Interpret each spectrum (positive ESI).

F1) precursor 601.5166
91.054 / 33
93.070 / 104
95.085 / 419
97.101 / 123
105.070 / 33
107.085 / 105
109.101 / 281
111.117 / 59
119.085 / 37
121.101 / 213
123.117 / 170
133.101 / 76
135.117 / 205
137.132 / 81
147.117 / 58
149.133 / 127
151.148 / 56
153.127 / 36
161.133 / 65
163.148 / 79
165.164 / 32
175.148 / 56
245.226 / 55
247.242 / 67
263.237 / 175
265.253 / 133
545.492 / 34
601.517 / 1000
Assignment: C39H69O4+; most likely C39H70O5 as [M+H-H2O]+. No structure assigned. (p = 0.85). RT = 1641 s.
Assigned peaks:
  91.054 C7H7+
  93.070 C7H9+
  95.085 C7H11+
  97.101 C7H13+
  105.070 C8H9+
  107.085 C8H11+
  109.101 C8H13+
  111.117 C8H15+
  119.085 C9H11+
  121.101 C9H13+
  123.117 C9H15+
  133.101 C10H13+
  135.117 C10H15+
  137.132 C10H17+
  147.117 C11H15+
  149.133 C11H17+
  151.148 C11H19+
  153.127 C10H17O+
  161.133 C12H17+
  163.148 C12H19+
  165.164 C12H21+
  175.148 C13H19+
  245.226 C18H29+
  247.242 C18H31+
  263.237 C18H31O+
  265.253 C18H33O+
  545.492 C36H65O3+
  601.517 C39H69O4+ (precursor)

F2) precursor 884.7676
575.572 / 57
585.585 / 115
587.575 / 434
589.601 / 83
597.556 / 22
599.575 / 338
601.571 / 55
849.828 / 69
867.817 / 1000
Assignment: Ion formula C56H102NO6+; adduct and structure open. Much of the strong signal is not assigned to this ion. RT = 1627 s

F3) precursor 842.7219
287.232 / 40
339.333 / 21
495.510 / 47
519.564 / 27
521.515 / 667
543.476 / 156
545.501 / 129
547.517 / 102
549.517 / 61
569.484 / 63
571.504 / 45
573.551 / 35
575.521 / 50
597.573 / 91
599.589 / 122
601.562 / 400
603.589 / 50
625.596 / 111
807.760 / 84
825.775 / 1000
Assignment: Best ion formula, uncertain: C53H96NO6+. (p = 0.77). RT = 1591 s.
Assigned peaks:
  543.476 C36H63O3+
  575.521 C34H71O6+

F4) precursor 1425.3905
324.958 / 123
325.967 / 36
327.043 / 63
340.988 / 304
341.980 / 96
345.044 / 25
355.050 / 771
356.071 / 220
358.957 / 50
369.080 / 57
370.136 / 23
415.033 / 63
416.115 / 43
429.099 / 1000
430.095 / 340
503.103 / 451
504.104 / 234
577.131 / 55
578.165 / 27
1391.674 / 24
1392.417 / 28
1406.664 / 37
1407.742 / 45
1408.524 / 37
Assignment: Reads as siloxane background ion. A better scan would help confirm this. (p = 0.93). RT = 1601 s

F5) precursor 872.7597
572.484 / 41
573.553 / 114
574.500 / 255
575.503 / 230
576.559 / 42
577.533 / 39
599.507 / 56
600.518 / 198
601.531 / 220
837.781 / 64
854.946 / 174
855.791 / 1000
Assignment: Ion formula C55H100NO6+; adduct and structure open. What was isolated is the M+2 isotope of that ion. RT = 1610 s

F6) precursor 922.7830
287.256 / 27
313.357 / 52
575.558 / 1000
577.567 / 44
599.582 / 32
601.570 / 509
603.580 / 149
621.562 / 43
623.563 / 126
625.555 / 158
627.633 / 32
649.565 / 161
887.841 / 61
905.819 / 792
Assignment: Best ion formula, uncertain: C59H104NO6+. RT = 1639 s

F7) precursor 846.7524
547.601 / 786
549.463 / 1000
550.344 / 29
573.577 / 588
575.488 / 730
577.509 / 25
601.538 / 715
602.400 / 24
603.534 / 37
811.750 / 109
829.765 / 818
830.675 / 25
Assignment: Best ion formula, uncertain: C53H100NO6+. RT = 1632 s

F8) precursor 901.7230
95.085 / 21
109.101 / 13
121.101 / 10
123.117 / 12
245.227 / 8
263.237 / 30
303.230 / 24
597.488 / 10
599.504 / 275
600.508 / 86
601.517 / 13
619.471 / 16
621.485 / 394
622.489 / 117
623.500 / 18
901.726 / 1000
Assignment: Best ion formula, uncertain: C57H98NaO6+. RT = 1613 s.
Assigned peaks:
  95.085 C7H11+
  263.237 C18H31O+
  303.230 C18H32NaO2+
  599.504 C39H67O4+
  623.500 C39H68NaO4+
  901.726 C57H98NaO6+ (precursor)

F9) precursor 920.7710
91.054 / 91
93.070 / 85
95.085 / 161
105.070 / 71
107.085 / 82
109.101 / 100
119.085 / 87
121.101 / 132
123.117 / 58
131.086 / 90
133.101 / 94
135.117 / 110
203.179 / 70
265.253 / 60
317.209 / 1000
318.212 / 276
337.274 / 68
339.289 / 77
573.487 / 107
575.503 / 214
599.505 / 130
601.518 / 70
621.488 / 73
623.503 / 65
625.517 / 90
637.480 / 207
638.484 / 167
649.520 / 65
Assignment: Ion formula C59H102NO6+; adduct and structure open. RT = 1613 s

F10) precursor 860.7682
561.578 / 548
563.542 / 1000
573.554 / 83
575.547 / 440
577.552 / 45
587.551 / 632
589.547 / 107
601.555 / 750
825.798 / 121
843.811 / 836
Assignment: Ion formula C54H102NO6+; adduct and structure open. A better scan would help confirm this. RT = 1650 s

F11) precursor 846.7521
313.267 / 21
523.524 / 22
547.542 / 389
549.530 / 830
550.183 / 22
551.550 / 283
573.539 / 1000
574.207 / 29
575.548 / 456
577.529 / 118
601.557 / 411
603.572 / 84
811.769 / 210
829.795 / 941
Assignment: Ion formula C53H100NO6+; adduct and structure open. A better scan would help confirm this. RT = 1643 s

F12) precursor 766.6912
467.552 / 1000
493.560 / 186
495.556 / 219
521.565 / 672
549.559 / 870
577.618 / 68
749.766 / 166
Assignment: Best ion formula, uncertain: C47H92NO6+. A better scan would help confirm this. RT = 1595 s

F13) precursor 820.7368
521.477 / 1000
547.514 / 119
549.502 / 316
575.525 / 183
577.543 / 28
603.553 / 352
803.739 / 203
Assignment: Ion formula C51H98NO6+; adduct and structure open. A better scan would help confirm this. RT = 1630 s

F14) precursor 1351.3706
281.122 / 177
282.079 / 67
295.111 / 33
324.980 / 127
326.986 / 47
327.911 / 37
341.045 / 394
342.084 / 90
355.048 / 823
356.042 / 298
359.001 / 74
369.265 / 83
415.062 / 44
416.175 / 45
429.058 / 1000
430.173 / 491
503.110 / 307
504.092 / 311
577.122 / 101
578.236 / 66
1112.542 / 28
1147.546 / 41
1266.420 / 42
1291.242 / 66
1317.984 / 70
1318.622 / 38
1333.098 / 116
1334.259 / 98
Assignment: Reads as siloxane background ion. A better scan would help confirm this. (p = 0.93). RT = 1596 s

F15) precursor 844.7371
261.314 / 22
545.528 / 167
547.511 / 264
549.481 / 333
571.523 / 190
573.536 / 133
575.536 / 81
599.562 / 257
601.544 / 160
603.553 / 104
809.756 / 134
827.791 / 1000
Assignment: Best ion formula, uncertain: C53H98NO6+. Much of the strong signal is not assigned to this ion. RT = 1615 s

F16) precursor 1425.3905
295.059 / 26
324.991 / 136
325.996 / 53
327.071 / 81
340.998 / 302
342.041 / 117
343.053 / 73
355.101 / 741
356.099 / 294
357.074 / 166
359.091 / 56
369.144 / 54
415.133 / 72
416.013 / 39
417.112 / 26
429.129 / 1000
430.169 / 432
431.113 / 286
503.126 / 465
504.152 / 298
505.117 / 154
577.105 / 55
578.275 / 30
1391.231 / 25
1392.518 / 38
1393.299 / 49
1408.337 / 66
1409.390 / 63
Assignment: Reads as siloxane background ion. A better scan would help confirm this. (p = 0.93). RT = 1600 s

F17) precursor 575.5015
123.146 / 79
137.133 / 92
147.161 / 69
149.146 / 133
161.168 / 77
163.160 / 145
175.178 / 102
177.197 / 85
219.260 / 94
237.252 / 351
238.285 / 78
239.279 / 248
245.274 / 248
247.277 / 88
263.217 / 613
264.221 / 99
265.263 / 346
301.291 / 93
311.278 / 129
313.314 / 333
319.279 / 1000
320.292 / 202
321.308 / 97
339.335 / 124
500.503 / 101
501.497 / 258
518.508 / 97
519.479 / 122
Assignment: Ion formula C37H67O4+; adduct and structure open. A better scan would help confirm this. RT = 1635 s

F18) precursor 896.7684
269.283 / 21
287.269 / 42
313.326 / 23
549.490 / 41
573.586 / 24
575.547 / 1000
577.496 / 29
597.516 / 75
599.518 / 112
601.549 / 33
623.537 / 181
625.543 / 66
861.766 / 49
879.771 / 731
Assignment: Ion formula C57H102NO6+; adduct and structure open. RT = 1628 s

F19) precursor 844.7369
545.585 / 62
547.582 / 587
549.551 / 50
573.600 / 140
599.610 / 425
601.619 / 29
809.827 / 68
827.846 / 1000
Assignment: Best ion formula, uncertain: C53H98NO6+. A better scan would help confirm this. RT = 1606 s

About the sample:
Organism: Homo sapiens
Acquired on: LTQ Velos ETD
Study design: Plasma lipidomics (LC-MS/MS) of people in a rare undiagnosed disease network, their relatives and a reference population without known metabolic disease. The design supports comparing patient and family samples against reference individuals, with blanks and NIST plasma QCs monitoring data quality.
Sample: method: LC-MS/MS lipidomics positive mode; clinical group: reference population, no known metabolic disease; material: blood plasma
Dataset: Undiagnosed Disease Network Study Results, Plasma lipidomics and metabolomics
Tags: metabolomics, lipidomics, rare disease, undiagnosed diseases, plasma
